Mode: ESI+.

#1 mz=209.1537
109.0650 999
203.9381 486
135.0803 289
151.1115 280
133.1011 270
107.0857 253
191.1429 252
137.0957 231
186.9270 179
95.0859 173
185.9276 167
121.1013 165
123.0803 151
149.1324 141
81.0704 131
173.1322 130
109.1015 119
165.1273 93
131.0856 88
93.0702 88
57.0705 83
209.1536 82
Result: Small ions: 165.1273 C11H17O+, 151.1115 C10H15O+, 149.1324 C11H17+, 135.0803 C9H11O+, 133.1011 C10H13+, 123.0803 C8H11O+, 109.1015 C8H13+, 109.0650 C7H9O+, 107.0857 C8H11+, 95.0859 C7H11+, 93.0702 C7H9+, 81.0704 C6H9+, 57.0705 C4H9+. tR 179 s.

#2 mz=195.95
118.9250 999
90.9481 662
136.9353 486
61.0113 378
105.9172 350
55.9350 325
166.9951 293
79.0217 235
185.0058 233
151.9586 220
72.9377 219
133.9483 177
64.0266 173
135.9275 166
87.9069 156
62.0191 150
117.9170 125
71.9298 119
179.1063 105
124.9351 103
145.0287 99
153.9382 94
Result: Likely inorganic or metal-containing ion. tR 183 s.

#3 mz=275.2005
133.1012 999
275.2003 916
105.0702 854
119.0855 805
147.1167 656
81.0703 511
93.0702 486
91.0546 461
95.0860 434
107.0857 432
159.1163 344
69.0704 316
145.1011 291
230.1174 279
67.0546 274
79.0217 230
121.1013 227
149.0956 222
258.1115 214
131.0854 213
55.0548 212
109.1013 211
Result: Small ions: 147.1167 C11H15+, 145.1011 C11H13+, 133.1012 C10H13+, 131.0854 C10H11+, 119.0855 C9H11+, 109.1013 C8H13+, 107.0857 C8H11+, 105.0702 C8H9+, 95.0860 C7H11+, 93.0702 C7H9+, 91.0546 C7H7+, 81.0703 C6H9+, 69.0704 C5H9+, 67.0546 C5H7+, 55.0548 C4H7+. Possible markers: 91.0546 (benzyl or tropylium). tR 180 s.

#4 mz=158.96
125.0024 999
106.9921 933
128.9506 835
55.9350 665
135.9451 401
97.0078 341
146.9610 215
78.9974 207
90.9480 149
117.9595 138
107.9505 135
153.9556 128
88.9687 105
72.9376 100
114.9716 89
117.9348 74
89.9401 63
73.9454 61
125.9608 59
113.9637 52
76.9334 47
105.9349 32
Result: Likely inorganic or metal-containing ion. tR 185 s.

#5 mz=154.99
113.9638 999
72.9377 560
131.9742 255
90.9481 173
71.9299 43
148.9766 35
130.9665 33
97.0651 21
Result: Likely inorganic or metal-containing ion. tR 179 s.

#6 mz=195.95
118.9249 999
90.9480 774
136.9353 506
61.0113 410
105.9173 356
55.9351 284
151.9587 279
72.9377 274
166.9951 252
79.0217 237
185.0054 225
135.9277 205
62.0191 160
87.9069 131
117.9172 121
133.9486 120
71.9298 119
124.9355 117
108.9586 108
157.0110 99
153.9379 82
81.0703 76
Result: Likely inorganic or metal-containing ion. tR 177 s.

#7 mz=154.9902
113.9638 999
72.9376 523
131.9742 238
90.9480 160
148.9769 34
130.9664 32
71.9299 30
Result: Likely inorganic or metal-containing ion. tR 183 s.

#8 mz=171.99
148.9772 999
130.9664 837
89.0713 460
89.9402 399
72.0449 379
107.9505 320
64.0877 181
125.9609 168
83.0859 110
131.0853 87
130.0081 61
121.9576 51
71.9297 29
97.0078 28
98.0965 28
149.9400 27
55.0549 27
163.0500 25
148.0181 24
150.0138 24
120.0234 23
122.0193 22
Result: Likely inorganic or metal-containing ion. tR 177 s.

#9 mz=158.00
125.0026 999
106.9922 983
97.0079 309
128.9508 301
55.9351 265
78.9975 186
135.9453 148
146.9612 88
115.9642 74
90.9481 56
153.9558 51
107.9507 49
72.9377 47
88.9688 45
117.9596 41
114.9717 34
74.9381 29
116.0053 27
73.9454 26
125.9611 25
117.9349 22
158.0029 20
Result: Likely inorganic or metal-containing ion. tR 178 s.

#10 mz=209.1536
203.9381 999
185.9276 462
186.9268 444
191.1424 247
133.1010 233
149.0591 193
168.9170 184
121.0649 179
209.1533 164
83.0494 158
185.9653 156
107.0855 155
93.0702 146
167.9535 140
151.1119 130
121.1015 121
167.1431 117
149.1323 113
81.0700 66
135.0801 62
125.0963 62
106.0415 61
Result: Small ions: 167.1431 C11H19O+, 151.1119 C10H15O+, 149.1323 C11H17+, 133.1010 C10H13+, 125.0963 C8H13O+, 121.0649 C8H9O+, 107.0855 C8H11+, 93.0702 C7H9+, 83.0494 C5H7O+, 81.0700 C6H9+. tR 185 s.

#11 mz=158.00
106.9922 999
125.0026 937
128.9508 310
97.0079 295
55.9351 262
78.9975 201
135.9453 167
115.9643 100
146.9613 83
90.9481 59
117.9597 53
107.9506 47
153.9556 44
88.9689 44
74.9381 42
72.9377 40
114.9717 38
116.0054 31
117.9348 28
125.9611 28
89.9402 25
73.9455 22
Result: Likely inorganic or metal-containing ion. tR 182 s.

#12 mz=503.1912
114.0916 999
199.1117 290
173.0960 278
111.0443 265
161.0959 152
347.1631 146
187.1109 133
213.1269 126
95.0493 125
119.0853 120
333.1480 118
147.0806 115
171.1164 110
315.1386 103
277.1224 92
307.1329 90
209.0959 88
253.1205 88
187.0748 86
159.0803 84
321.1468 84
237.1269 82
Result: Small ions: 161.0959 C11H13O+, 159.0803 C11H11O+, 119.0853 C9H11+, 114.0916 C6H12NO+, 111.0443 C6H7O2+, 95.0493 C6H7O+. tR 182 s.

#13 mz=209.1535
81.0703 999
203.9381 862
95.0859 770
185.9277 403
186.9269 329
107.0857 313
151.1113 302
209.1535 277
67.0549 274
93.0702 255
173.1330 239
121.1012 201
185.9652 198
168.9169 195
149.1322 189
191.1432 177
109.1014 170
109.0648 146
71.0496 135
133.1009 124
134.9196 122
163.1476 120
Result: Small ions: 149.1322 C11H17+, 133.1009 C10H13+, 109.1014 C8H13+, 109.0648 C7H9O+, 107.0857 C8H11+, 95.0859 C7H11+, 93.0702 C7H9+, 81.0703 C6H9+, 71.0496 C4H7O+, 67.0549 C5H7+. tR 176 s.

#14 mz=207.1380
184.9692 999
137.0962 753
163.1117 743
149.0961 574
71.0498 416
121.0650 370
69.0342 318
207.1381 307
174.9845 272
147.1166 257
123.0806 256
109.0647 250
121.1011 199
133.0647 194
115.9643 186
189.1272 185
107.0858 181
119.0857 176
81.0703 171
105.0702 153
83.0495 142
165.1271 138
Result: Small ions: 163.1117 C11H15O+, 149.0961 C10H13O+, 147.1166 C11H15+, 137.0962 C9H13O+, 123.0806 C8H11O+, 121.0650 C8H9O+, 119.0857 C9H11+, 109.0647 C7H9O+, 107.0858 C8H11+, 105.0702 C8H9+, 83.0495 C5H7O+, 81.0703 C6H9+, 71.0498 C4H7O+. tR 182 s.

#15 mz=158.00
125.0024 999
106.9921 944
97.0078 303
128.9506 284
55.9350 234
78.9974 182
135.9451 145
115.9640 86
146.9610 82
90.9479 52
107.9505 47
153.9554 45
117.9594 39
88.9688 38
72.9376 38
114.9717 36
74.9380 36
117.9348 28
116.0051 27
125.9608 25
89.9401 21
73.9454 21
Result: Likely inorganic or metal-containing ion. tR 185 s.

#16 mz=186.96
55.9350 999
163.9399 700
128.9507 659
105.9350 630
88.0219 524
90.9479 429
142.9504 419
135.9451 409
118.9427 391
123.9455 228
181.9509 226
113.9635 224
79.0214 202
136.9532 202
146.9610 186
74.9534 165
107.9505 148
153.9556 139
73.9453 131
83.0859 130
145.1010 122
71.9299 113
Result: Likely inorganic or metal-containing ion. tR 184 s.

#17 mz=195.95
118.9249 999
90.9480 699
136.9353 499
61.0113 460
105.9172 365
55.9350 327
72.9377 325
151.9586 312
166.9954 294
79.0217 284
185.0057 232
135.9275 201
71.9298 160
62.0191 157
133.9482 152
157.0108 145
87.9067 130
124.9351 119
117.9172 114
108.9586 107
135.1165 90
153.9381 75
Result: Likely inorganic or metal-containing ion. tR 187 s.

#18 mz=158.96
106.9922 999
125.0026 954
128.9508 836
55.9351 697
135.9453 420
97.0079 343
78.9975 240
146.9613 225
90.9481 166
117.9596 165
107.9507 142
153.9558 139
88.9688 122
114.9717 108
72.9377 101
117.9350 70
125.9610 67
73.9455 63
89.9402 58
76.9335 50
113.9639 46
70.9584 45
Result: Likely inorganic or metal-containing ion. tR 182 s.

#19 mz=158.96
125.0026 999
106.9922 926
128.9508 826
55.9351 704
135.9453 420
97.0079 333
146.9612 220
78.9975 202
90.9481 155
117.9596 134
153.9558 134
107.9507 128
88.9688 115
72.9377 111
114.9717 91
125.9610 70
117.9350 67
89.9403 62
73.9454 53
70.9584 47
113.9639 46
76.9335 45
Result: Likely inorganic or metal-containing ion. tR 178 s.

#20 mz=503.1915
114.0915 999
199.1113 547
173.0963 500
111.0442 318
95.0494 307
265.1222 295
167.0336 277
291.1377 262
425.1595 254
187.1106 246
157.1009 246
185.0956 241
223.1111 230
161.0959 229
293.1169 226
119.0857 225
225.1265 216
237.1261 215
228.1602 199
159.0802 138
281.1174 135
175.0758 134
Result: Small ions: 161.0959 C11H13O+, 159.0802 C11H11O+, 119.0857 C9H11+, 114.0915 C6H12NO+, 111.0442 C6H7O2+, 95.0494 C6H7O+. tR 180 s.

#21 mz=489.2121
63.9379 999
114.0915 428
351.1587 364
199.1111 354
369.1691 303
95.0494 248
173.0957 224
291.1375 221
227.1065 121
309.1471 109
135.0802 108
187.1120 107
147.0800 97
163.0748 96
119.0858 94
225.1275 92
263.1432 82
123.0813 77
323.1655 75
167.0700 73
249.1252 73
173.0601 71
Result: Small ions: 135.0802 C9H11O+, 119.0858 C9H11+, 114.0915 C6H12NO+, 95.0494 C6H7O+. tR 183 s.

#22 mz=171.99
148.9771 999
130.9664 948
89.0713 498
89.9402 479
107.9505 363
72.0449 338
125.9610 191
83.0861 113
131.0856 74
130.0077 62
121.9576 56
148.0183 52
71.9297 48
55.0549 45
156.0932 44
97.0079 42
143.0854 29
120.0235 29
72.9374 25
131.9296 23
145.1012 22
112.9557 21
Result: Likely inorganic or metal-containing ion. tR 183 s.

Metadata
Organism or sample type: Euphorbiaceae
Acquired on: Q-Exactive Plus
Preparation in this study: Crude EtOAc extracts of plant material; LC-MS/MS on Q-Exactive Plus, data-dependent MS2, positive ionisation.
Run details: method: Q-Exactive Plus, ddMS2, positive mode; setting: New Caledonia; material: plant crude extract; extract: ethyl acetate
Data set: New Caledonian Euphorbiaceae part2
